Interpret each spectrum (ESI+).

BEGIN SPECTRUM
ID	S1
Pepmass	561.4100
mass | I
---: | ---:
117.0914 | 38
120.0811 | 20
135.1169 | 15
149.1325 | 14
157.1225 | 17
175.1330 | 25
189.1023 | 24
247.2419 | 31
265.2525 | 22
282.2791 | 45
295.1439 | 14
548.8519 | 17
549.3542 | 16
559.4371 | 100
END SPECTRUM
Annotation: Small ions: 120.0811 C8H10N+, 117.0914 C6H13O2+. Commonly read as 120.0811 (phenylalanine immonium), though other structures fit. It comes off at 2117 s.

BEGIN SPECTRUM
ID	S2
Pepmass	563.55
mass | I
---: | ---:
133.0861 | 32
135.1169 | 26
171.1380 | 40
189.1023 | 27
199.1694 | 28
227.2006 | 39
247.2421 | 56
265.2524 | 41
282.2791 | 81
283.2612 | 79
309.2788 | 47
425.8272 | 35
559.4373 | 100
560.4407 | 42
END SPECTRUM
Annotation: Possibly a dimer of the ion at 282.2791. It comes off at 2118 s.

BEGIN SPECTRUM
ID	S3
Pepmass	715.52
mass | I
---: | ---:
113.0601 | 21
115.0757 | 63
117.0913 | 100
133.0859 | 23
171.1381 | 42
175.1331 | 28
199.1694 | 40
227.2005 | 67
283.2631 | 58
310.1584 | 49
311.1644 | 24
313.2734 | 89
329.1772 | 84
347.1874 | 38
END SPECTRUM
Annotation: Small ions: 117.0913 C6H13O2+, 115.0757 C6H11O2+, 113.0601 C6H9O2+. It comes off at 2118 s.

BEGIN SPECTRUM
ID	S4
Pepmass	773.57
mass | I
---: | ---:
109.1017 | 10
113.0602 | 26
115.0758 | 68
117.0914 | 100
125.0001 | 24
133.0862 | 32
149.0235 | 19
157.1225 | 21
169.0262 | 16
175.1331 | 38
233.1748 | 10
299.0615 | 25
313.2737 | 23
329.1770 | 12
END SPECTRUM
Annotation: Small ions: 117.0914 C6H13O2+, 115.0758 C6H11O2+, 113.0602 C6H9O2+, 109.1017 C8H13+. It comes off at 2118 s.

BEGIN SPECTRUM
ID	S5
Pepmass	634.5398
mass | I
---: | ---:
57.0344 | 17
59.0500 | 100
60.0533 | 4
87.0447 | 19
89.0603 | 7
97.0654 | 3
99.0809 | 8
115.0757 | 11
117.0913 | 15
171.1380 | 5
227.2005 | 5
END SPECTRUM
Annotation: Small ions: 117.0913 C6H13O2+, 115.0757 C6H11O2+, 99.0809 C6H11O+, 89.0603 C4H9O2+, 87.0447 C4H7O2+, 59.0500 C3H7O+. It comes off at 2118 s.

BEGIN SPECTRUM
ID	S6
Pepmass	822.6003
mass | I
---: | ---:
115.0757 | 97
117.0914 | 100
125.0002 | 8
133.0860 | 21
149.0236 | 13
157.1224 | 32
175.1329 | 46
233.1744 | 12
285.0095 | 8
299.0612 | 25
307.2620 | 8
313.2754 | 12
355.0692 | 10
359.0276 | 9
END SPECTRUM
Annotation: Small ions: 117.0914 C6H13O2+, 115.0757 C6H11O2+. It comes off at 2119 s.

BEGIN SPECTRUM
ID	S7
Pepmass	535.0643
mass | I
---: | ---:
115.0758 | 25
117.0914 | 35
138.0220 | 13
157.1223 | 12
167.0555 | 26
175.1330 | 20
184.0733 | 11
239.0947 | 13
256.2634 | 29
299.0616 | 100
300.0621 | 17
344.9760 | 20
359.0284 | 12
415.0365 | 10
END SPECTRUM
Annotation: Likely siloxane background ion. It comes off at 2120 s.

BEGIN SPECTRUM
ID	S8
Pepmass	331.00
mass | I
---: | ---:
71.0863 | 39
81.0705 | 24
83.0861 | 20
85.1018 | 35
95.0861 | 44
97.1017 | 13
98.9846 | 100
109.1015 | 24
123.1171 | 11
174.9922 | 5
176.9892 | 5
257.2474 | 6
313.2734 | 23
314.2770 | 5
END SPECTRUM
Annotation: Small ions: 123.1171 C9H15+, 109.1015 C8H13+, 97.1017 C7H13+, 95.0861 C7H11+, 85.1018 C6H13+, 83.0861 C6H11+, 81.0705 C6H9+, 71.0863 C5H11+. It comes off at 2120 s.

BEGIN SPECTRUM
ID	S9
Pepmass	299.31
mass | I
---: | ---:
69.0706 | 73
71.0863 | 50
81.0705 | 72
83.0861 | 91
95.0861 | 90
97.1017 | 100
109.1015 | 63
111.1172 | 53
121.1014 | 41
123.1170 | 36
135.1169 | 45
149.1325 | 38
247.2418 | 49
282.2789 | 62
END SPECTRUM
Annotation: Small ions: 97.1017 C7H13+, 95.0861 C7H11+, 83.0861 C6H11+, 81.0705 C6H9+, 71.0863 C5H11+, 69.0706 C5H9+. It comes off at 2121 s.

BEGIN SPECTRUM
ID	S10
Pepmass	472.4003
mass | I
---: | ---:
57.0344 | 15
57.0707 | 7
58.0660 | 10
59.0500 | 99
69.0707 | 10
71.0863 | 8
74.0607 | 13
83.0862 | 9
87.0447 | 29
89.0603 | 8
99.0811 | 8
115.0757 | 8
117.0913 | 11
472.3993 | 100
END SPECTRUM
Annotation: Small ions: 117.0913 C6H13O2+, 115.0757 C6H11O2+, 99.0811 C6H11O+, 89.0603 C4H9O2+, 87.0447 C4H7O2+, 83.0862 C6H11+, 74.0607 C3H8NO+, 71.0863 C5H11+, 69.0707 C5H9+, 59.0500 C3H7O+. It comes off at 2122 s.

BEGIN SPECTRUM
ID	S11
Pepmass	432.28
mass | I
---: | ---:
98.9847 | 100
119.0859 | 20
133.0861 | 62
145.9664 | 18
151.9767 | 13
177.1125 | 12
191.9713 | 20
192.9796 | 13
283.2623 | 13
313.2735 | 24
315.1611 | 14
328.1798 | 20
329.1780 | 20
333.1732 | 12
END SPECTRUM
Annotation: Small ions: 119.0859 C9H11+. It comes off at 2122 s.

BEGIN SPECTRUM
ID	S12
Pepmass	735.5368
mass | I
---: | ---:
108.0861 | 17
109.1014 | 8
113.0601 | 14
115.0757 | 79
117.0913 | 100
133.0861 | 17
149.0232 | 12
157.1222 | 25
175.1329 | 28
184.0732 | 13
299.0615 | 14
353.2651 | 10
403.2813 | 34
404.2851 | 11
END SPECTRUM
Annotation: Small ions: 117.0913 C6H13O2+, 115.0757 C6H11O2+, 113.0601 C6H9O2+, 109.1014 C8H13+. It comes off at 2122 s.

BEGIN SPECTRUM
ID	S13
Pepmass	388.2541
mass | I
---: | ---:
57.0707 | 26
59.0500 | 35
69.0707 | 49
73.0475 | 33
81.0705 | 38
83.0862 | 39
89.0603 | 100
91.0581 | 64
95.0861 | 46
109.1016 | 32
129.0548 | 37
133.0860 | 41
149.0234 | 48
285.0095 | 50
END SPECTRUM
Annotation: Small ions: 129.0548 C6H9O3+, 109.1016 C8H13+, 95.0861 C7H11+, 89.0603 C4H9O2+, 83.0862 C6H11+, 81.0705 C6H9+, 69.0707 C5H9+, 59.0500 C3H7O+. Commonly read as 89.0603 (polyethylene glycol unit), though other structures fit. It comes off at 2122 s.

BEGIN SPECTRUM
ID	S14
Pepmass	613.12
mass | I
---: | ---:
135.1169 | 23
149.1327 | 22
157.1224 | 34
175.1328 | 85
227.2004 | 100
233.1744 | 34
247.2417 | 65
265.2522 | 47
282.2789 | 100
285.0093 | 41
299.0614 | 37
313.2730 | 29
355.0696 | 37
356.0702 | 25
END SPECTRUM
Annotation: Small ions: 149.1327 C11H17+. It comes off at 2122 s.

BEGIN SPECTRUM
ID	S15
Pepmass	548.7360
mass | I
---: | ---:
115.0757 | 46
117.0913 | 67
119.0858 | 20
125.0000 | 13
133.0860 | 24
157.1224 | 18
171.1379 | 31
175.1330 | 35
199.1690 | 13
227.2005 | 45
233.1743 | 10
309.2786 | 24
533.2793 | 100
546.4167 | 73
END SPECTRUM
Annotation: Small ions: 119.0858 C9H11+, 117.0913 C6H13O2+, 115.0757 C6H11O2+. It comes off at 2123 s.

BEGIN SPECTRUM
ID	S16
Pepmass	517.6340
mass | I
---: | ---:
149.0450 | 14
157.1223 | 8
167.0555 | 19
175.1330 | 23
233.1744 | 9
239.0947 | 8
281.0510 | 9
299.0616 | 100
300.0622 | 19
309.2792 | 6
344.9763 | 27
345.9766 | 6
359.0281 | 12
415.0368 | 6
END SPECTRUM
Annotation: Likely siloxane background ion. It comes off at 2123 s.

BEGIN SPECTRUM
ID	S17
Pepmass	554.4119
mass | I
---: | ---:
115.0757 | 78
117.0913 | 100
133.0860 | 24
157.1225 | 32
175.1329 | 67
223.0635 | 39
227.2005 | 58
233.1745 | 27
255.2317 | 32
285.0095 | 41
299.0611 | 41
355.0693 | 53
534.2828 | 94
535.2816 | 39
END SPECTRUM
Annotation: Small ions: 117.0913 C6H13O2+, 115.0757 C6H11O2+. It comes off at 2123 s.

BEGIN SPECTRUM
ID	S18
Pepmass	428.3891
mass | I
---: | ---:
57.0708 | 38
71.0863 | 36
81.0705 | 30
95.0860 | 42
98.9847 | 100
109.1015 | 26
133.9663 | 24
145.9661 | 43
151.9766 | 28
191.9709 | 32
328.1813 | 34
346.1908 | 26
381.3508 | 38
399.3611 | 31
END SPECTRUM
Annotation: Small ions: 109.1015 C8H13+, 95.0860 C7H11+, 81.0705 C6H9+, 71.0863 C5H11+. It comes off at 2124 s.

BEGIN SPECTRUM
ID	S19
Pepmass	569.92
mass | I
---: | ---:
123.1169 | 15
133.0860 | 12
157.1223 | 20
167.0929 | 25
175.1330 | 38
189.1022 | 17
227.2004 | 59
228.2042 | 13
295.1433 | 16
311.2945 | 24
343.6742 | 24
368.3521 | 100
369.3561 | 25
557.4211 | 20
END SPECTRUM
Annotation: Small ions: 123.1169 C9H15+. It comes off at 2125 s.

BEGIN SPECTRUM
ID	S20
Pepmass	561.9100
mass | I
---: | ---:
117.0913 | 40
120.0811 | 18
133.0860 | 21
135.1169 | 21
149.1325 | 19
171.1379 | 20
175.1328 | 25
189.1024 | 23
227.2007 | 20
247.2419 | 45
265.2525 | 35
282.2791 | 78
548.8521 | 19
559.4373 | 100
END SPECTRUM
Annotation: Small ions: 120.0811 C8H10N+, 117.0913 C6H13O2+. Commonly read as 120.0811 (phenylalanine immonium), though other structures fit. It comes off at 2125 s.

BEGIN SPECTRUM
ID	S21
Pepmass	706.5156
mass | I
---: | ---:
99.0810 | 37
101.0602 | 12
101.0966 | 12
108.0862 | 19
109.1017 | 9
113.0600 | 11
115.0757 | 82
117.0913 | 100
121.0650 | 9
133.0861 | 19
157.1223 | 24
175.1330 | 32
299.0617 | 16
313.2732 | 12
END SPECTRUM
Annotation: Small ions: 121.0650 C8H9O+, 117.0913 C6H13O2+, 115.0757 C6H11O2+, 113.0600 C6H9O2+, 109.1017 C8H13+, 101.0966 C6H13O+, 101.0602 C5H9O2+, 99.0810 C6H11O+. It comes off at 2126 s.

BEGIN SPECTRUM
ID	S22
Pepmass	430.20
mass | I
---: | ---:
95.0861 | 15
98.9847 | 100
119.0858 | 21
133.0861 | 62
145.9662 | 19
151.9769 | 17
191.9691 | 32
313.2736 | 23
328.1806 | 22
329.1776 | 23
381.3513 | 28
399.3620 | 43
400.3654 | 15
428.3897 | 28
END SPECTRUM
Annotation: Small ions: 119.0858 C9H11+, 95.0861 C7H11+. It comes off at 2127 s.

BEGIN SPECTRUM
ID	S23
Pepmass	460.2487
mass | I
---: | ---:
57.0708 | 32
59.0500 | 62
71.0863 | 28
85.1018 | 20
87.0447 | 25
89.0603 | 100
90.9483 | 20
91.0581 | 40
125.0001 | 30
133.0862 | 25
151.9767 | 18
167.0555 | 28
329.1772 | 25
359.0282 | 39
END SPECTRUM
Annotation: Small ions: 89.0603 C4H9O2+, 87.0447 C4H7O2+, 85.1018 C6H13+, 71.0863 C5H11+. Commonly read as 89.0603 (polyethylene glycol unit), though other structures fit. It comes off at 2127 s.

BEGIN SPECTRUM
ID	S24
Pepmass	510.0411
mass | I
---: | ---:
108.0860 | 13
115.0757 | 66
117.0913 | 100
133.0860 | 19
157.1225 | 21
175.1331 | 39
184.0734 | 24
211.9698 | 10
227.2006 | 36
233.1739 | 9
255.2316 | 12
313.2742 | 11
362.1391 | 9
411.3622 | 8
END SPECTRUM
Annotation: Small ions: 117.0913 C6H13O2+, 115.0757 C6H11O2+. It comes off at 2129 s.

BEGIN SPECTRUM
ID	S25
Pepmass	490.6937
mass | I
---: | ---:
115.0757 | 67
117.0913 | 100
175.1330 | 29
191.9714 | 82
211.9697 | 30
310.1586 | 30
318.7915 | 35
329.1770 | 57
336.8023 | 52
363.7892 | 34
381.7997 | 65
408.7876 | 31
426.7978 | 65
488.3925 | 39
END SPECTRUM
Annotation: Small ions: 117.0913 C6H13O2+, 115.0757 C6H11O2+. It comes off at 2129 s.

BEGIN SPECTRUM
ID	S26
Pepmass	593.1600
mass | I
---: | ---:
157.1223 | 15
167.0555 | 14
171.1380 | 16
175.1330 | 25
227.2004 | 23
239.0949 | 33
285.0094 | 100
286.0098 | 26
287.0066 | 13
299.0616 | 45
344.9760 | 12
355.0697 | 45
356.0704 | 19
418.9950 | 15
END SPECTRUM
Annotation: Likely siloxane background ion. It comes off at 2130 s.

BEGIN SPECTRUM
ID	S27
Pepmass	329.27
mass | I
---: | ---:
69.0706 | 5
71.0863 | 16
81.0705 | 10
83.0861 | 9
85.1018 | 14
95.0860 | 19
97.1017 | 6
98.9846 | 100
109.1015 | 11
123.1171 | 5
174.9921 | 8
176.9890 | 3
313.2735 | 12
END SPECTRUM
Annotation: Small ions: 123.1171 C9H15+, 109.1015 C8H13+, 97.1017 C7H13+, 95.0860 C7H11+, 85.1018 C6H13+, 83.0861 C6H11+, 81.0705 C6H9+, 71.0863 C5H11+. It comes off at 2133 s.

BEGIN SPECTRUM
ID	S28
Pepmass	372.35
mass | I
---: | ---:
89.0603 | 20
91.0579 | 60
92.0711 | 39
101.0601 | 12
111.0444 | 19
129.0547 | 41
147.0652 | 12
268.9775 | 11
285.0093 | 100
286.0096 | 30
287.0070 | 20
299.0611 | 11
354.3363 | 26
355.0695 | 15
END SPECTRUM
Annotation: Small ions: 111.0444 C6H7O2+, 101.0601 C5H9O2+, 92.0711 C3H10NO2+, 89.0603 C4H9O2+. Commonly read as 89.0603 (polyethylene glycol unit), though other structures fit. It comes off at 2133 s.

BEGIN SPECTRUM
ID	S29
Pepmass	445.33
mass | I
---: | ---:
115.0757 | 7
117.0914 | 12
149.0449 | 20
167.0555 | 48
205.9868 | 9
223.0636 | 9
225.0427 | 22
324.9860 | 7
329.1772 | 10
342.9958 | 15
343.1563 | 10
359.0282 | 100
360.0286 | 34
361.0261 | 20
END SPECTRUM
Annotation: Likely siloxane background ion. It comes off at 2133 s.

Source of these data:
Sample origin: Theonella swinhoei
Mass spectrometer: Q Exactive
Study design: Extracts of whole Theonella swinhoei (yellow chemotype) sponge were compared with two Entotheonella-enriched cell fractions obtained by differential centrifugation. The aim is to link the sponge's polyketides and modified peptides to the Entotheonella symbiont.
Sample metadata: material: whole sponge; strain: yellow chemotype
Study: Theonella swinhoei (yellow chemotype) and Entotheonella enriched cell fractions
